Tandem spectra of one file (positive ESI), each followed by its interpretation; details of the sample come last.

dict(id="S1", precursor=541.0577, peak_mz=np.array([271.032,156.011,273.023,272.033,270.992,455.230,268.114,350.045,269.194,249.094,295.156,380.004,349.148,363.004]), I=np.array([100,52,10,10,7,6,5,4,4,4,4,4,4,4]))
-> Possibly a dimer of the ion at 271.032. Ranked ion formulas (unconfirmed): C16H23NaO17P+, score 0.14. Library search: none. Retention time: 2.2 min.

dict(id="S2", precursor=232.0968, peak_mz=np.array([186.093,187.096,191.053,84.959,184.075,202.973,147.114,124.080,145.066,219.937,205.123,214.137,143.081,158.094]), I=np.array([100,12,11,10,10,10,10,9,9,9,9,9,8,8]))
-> C13H14NO3+; most likely C13H13NO3 as [M+H]+. No structure assigned. Retention time: 2.6 min.
Annotated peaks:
m/z 145.066 C10H9O+
m/z 184.075 C12H10NO+
m/z 186.093 C12H12NO+

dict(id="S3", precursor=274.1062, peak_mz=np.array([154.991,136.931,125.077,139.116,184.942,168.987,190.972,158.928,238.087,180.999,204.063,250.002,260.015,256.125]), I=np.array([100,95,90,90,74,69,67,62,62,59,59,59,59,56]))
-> Composition C13H17NNaO4+; not identified further. This ion alone may not settle the call. Retention time: 2.7 min.

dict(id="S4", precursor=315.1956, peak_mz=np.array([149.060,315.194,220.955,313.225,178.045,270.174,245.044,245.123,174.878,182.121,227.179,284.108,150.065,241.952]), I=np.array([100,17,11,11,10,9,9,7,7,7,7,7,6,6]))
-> Ion formula probably C20H27O3+. Retention time: 3.0 min.
Structure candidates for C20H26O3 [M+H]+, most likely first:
Estradiol acetate, CC(=O)Oc1ccc2c(c1)CCC1C2CCC2(C)C(O)CCC12 (25%)
CC(=O)c1cc(O)cc2c1C1CCC3(C)C(O)CCC3C1CC2 (4%)
not listed (71%)
Annotated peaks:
m/z 149.060 C9H9O2+
m/z 227.179 C17H23+
m/z 315.194 C20H27O3+ (precursor)

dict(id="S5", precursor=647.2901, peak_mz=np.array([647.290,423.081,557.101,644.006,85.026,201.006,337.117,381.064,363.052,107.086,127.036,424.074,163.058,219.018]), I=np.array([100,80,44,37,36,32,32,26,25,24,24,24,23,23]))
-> Fragments with one fitting formula: 107.086 C8H11+. No confident formula. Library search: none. Retention time: 3.5 min.

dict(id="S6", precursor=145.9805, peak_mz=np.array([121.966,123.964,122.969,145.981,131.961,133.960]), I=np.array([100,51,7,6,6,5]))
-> Likely inorganic or metal-containing ion. Retention time: 9.7 min.

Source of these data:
Sample origin: Homo sapiens
MS platform: impact
Study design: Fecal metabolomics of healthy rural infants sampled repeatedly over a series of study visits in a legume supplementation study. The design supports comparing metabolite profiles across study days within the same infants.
Sample metadata: clinical group: healthy; method: C18 reverse phase, ESI positive, Maxis Impact HD; material: feces; extract: ethanol-water (9:1); time: day 2
Dataset: Malawi Legume Study
